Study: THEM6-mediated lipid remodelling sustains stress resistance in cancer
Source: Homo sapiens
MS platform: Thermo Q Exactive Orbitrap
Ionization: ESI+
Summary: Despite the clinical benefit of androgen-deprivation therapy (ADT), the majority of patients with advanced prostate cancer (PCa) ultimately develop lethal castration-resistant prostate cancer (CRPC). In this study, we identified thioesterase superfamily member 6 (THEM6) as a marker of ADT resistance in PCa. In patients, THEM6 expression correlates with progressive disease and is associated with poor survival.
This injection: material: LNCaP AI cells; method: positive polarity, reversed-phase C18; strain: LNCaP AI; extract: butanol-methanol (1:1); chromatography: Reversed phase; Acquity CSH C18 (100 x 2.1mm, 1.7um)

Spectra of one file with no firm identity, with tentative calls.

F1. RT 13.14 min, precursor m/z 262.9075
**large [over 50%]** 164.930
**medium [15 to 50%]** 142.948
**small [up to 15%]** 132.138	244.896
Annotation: Reads as inorganic or metal-containing ion.

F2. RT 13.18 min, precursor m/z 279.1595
**large [over 50%]** 149.024 [C8H5O3+ (loss of C8H18O)]
**small [up to 15%]** 57.070 [C4H9+]	167.035	180.905	191.070
Annotation: [M+H]+ of C16H22O4; a weak lead is Dibutyl phthalate, CCCCOC(=O)c1ccccc1C(=O)OCCCC or something close to it. Likely class: Benzene and substituted derivatives.
Ranked candidates for C16H22O4 [M+H]+: Dibutyl phthalate, CCCCOC(=O)c1ccccc1C(=O)OCCCC (0.67) | Diisobutyl phthalate, CC(C)COC(=O)c1ccccc1C(=O)OCC(C)C (0.09) | something else (0.24)

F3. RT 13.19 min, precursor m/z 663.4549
**large [over 50%]** 495.267 [C30H40O4P+ (loss of C12H24)]	551.329 [C34H48O4P+ (loss of C8H16)]
**medium [15 to 50%]** 439.203 [C26H32O4P+]	607.391 [C38H56O4P+ (loss of C4H8)]
**small [up to 15%]** 248.931	269.750	312.254	347.046	465.824	520.145	663.446
Annotation: [M+H]+ of C42H63O4P, probably Tris(2,4-di-tert-butylphenyl)phosphate, CC(C)(C)c1ccc(OP(=O)(Oc2ccc(C(C)(C)C)cc2C(C)(C)C)Oc2ccc(C(C)(C)C)cc2C(C)(C)C)c(C(C)(C)C)c1. Likely class: Organic phosphoric acids and derivatives.
Ranked candidates for C42H63O4P [M+H]+: Tris(2,4-di-tert-butylphenyl)phosphate, CC(C)(C)c1ccc(OP(=O)(Oc2ccc(C(C)(C)C)cc2C(C)(C)C)Oc2ccc(C(C)(C)C)cc2C(C)(C)C)c(C(C)(C)C)c1 (0.80) | tris(3,5-ditert-butylphenyl) phosphate, CC(C)(C)c1cc(OP(=O)(Oc2cc(C(C)(C)C)cc(C(C)(C)C)c2)Oc2cc(C(C)(C)C)cc(C(C)(C)C)c2)cc(C(C)(C)C)c1 (0.04) | something else (0.16)

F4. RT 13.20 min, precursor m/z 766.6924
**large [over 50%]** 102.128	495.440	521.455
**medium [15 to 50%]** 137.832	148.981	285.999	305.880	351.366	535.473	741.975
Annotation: Ion formula C47H92NO6+; adduct and structure open.

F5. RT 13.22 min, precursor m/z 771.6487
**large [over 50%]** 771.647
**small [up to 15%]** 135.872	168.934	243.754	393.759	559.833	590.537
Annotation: Ion formula C47H88NaO6+; adduct and structure open. This ion alone may not settle the call.

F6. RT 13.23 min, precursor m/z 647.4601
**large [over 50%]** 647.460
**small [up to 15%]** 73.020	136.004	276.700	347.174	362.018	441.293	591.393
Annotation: Tentatively Irgafos 168, CC(C)(C)c1ccc(OP(Oc2ccc(C(C)(C)C)cc2C(C)(C)C)Oc2ccc(C(C)(C)C)cc2C(C)(C)C)c(C(C)(C)C)c1 (C42H63O3P, [M+H]+). Likely class: Benzene and substituted derivatives. This scan alone may not settle the call.
Ranked candidates for C42H63O3P [M+H]+: Irgafos 168, CC(C)(C)c1ccc(OP(Oc2ccc(C(C)(C)C)cc2C(C)(C)C)Oc2ccc(C(C)(C)C)cc2C(C)(C)C)c(C(C)(C)C)c1 (0.54) | tris(2,5-dibutylphenyl) phosphite, CCCCc1ccc(CCCC)c(OP(Oc2cc(CCCC)ccc2CCCC)Oc2cc(CCCC)ccc2CCCC)c1 (0.07) | tris(2,4-dibutylphenyl) phosphite, CCCCc1ccc(OP(Oc2ccc(CCCC)cc2CCCC)Oc2ccc(CCCC)cc2CCCC)c(CCCC)c1 (0.04) | something else (0.35)

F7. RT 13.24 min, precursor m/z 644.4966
**large [over 50%]** 89.060 [C4H9O2+]	133.086 [C6H13O3+]
**medium [15 to 50%]** 177.113 [C8H17O4+]
**small [up to 15%]** 53.901	59.050 [C3H7O+]	170.804	223.828	281.888	459.280 [C20H43O11+ (loss of C12H27N)]	498.577	544.905
Annotation: Ion C32H70NO11+, likely [M+NH4]+ of C32H66O11; structure open. Likely class: Organooxygen compounds.
Ranked candidates for C32H66O11 [M+NH4]+: CCCCCCCCCCCCOCCOCCOCCOCCOCCOCCOCCOCCOCCOCCO (0.37) | CC(C)CC(C)CC(CC(C)C)OCCOCCOCCOCCOCCOCCOCCOCCOCCOCCO (0.06) | CCCCCCCCCCC(C)OCCOCCOCCOCCOCCOCCOCCOCCOCCOCCO (in silico) (0.04) | something else (0.53)

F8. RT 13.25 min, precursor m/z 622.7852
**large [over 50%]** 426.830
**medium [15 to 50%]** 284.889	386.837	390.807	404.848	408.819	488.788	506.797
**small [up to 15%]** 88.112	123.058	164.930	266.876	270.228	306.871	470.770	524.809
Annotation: Reads as inorganic or metal-containing ion.

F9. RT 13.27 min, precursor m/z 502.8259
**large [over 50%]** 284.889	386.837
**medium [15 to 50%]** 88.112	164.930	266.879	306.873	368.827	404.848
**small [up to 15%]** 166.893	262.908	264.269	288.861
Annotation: Reads as inorganic or metal-containing ion.

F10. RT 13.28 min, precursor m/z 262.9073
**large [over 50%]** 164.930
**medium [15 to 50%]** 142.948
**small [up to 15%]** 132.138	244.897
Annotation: Reads as inorganic or metal-containing ion.

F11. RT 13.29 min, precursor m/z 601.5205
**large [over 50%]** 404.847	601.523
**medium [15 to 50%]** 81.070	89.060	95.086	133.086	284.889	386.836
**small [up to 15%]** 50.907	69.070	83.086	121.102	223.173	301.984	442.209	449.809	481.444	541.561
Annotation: Low-mass fragments fit 133.086 C6H13O3+, 121.102 C9H13+, 95.086 C7H11+, 89.060 C4H9O2+, 83.086 C6H11+, 81.070 C6H9+, 69.070 C5H9+.

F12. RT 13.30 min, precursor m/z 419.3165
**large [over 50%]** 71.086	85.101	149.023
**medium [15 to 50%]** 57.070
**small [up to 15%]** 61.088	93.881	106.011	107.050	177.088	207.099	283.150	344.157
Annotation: Ranked ion formulas (unconfirmed): C26H43O4+ 0.89. The first would be C26H42O4 as [M+H]+. Assuming C26H43O4+: fragments: 149.023 C8H5O3+, 85.101 C6H13+, 71.086 C5H11+, 57.070 C4H9+.

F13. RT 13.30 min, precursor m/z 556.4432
**large [over 50%]** 89.060 [C4H9O2+]	133.086 [C6H13O3+]	371.229 [C16H35O9+ (loss of C12H27N)]
**medium [15 to 50%]** 177.112 [C8H17O4+]
**small [up to 15%]** 73.923	82.896	97.989	464.920
Annotation: [M+NH4]+ of C28H58O9; probably Octaethylene glycol monododecyl ether, CCCCCCCCCCCCOCCOCCOCCOCCOCCOCCOCCOCCO or a near isomer. Likely class: Organooxygen compounds.
Ranked candidates for C28H58O9 [M+NH4]+: Octaethylene glycol monododecyl ether, CCCCCCCCCCCCOCCOCCOCCOCCOCCOCCOCCOCCO (0.75) | something else (0.25)

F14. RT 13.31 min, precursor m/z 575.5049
**large [over 50%]** 575.506 [precursor]
**medium [15 to 50%]** 81.070 [C6H9+]	83.086 [C6H11+]	95.086 [C7H11+]
**small [up to 15%]** 67.055 [C5H7+]	69.070 [C5H9+]	84.931	97.101 [C7H13+]	109.102 [C8H13+]	311.935	428.908	532.432
Annotation: Tentative composition C37H67O4+.

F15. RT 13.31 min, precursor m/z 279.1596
**large [over 50%]** 149.024 [C8H5O3+ (loss of C8H18O)]
**small [up to 15%]** 57.070	180.904	209.082
Annotation: [M+H]+ of C16H22O4; a weak lead is Dibutyl phthalate, CCCCOC(=O)c1ccccc1C(=O)OCCCC or something close to it. Likely class: Benzene and substituted derivatives.
Ranked candidates for C16H22O4 [M+H]+: Dibutyl phthalate, CCCCOC(=O)c1ccccc1C(=O)OCCCC (0.67) | Diisobutyl phthalate, CC(C)COC(=O)c1ccccc1C(=O)OCC(C)C (0.09) | something else (0.24)

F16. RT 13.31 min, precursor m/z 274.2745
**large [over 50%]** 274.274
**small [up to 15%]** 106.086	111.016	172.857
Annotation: Ion formula C16H36NO2+; adduct and structure open.

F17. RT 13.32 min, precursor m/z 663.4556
**large [over 50%]** 495.266 [C30H40O4P+ (loss of C12H24)]	551.330 [C34H48O4P+ (loss of C8H16)]
**medium [15 to 50%]** 607.392 [C38H56O4P+ (loss of C4H8)]
**small [up to 15%]** 68.954	111.950	165.096	184.023	361.073	439.205 [C26H32O4P+]	487.125	530.233	663.449 [precursor]
Annotation: [M+H]+ of C42H63O4P, probably Tris(2,4-di-tert-butylphenyl)phosphate, CC(C)(C)c1ccc(OP(=O)(Oc2ccc(C(C)(C)C)cc2C(C)(C)C)Oc2ccc(C(C)(C)C)cc2C(C)(C)C)c(C(C)(C)C)c1. Likely class: Organic phosphoric acids and derivatives.
Ranked candidates for C42H63O4P [M+H]+: Tris(2,4-di-tert-butylphenyl)phosphate, CC(C)(C)c1ccc(OP(=O)(Oc2ccc(C(C)(C)C)cc2C(C)(C)C)Oc2ccc(C(C)(C)C)cc2C(C)(C)C)c(C(C)(C)C)c1 (0.80) | tris(3,5-ditert-butylphenyl) phosphate, CC(C)(C)c1cc(OP(=O)(Oc2cc(C(C)(C)C)cc(C(C)(C)C)c2)Oc2cc(C(C)(C)C)cc(C(C)(C)C)c2)cc(C(C)(C)C)c1 (0.04) | something else (0.16)

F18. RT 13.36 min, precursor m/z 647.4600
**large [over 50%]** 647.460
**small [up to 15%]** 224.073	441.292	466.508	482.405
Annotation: Tentatively Irgafos 168, CC(C)(C)c1ccc(OP(Oc2ccc(C(C)(C)C)cc2C(C)(C)C)Oc2ccc(C(C)(C)C)cc2C(C)(C)C)c(C(C)(C)C)c1 (C42H63O3P, [M+H]+). Likely class: Benzene and substituted derivatives.
Ranked candidates for C42H63O3P [M+H]+: Irgafos 168, CC(C)(C)c1ccc(OP(Oc2ccc(C(C)(C)C)cc2C(C)(C)C)Oc2ccc(C(C)(C)C)cc2C(C)(C)C)c(C(C)(C)C)c1 (0.58) | tris(2,5-dibutylphenyl) phosphite, CCCCc1ccc(CCCC)c(OP(Oc2cc(CCCC)ccc2CCCC)Oc2cc(CCCC)ccc2CCCC)c1 (0.09) | tris(2,4-dibutylphenyl) phosphite, CCCCc1ccc(OP(Oc2ccc(CCCC)cc2CCCC)Oc2ccc(CCCC)cc2CCCC)c(CCCC)c1 (0.05) | something else (0.28)

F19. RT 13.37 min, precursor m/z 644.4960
**large [over 50%]** 89.060 [C4H9O2+]	133.086 [C6H13O3+]
**medium [15 to 50%]** 177.112 [C8H17O4+]	459.276
**small [up to 15%]** 53.956	59.049 [C3H7O+]	408.816
Annotation: Ion C32H70NO11+, likely [M+NH4]+ of C32H66O11; structure open. Likely class: Organooxygen compounds.
Ranked candidates for C32H66O11 [M+NH4]+: CCCCCCCCCCCCOCCOCCOCCOCCOCCOCCOCCOCCOCCOCCO (0.37) | CC(C)CC(C)CC(CC(C)C)OCCOCCOCCOCCOCCOCCOCCOCCOCCOCCO (0.06) | CCCCCCCCCCC(C)OCCOCCOCCOCCOCCOCCOCCOCCOCCOCCO (in silico) (0.04) | something else (0.53)

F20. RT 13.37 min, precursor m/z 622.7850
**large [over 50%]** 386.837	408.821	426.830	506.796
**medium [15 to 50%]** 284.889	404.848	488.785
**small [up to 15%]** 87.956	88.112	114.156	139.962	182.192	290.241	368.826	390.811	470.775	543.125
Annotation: Reads as inorganic or metal-containing ion.

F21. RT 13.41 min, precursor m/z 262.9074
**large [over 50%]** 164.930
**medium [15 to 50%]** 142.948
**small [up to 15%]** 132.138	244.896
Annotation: Reads as inorganic or metal-containing ion.

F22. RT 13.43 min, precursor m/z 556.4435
**large [over 50%]** 89.060 [C4H9O2+]	133.086 [C6H13O3+]	371.227 [C16H35O9+ (loss of C12H27N)]
**medium [15 to 50%]** 177.112 [C8H17O4+]
**small [up to 15%]** 115.897	183.916
Annotation: [M+NH4]+ of C28H58O9; probably Octaethylene glycol monododecyl ether, CCCCCCCCCCCCOCCOCCOCCOCCOCCOCCOCCOCCO or a near isomer. Likely class: Organooxygen compounds.
Ranked candidates for C28H58O9 [M+NH4]+: Octaethylene glycol monododecyl ether, CCCCCCCCCCCCOCCOCCOCCOCCOCCOCCOCCOCCO (0.75) | something else (0.25)

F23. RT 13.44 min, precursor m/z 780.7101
**large [over 50%]** 509.455 [C32H61O4+]	535.475 [C34H63O4+]
**medium [15 to 50%]** 59.049 [C3H7O+]	74.892	367.896	481.425 [C30H57O4+]
Annotation: Tentative composition C48H94NO6+.

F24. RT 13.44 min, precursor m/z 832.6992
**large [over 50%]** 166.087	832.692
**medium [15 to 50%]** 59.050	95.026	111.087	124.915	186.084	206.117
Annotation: Low-mass fragments fit 166.087 C9H12NO2+, 59.050 C3H7O+.

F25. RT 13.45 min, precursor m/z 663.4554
**large [over 50%]** 495.267 [C30H40O4P+ (loss of C12H24)]	551.330 [C34H48O4P+ (loss of C8H16)]	607.394 [C38H56O4P+ (loss of C4H8)]
**small [up to 15%]** 50.030	383.138	486.488	488.451	544.082	663.455 [precursor]
Annotation: [M+H]+ of C42H63O4P, probably Tris(2,4-di-tert-butylphenyl)phosphate, CC(C)(C)c1ccc(OP(=O)(Oc2ccc(C(C)(C)C)cc2C(C)(C)C)Oc2ccc(C(C)(C)C)cc2C(C)(C)C)c(C(C)(C)C)c1. Likely class: Organic phosphoric acids and derivatives.
Ranked candidates for C42H63O4P [M+H]+: Tris(2,4-di-tert-butylphenyl)phosphate, CC(C)(C)c1ccc(OP(=O)(Oc2ccc(C(C)(C)C)cc2C(C)(C)C)Oc2ccc(C(C)(C)C)cc2C(C)(C)C)c(C(C)(C)C)c1 (0.79) | tris(3,5-ditert-butylphenyl) phosphate, CC(C)(C)c1cc(OP(=O)(Oc2cc(C(C)(C)C)cc(C(C)(C)C)c2)Oc2cc(C(C)(C)C)cc(C(C)(C)C)c2)cc(C(C)(C)C)c1 (0.04) | something else (0.17)
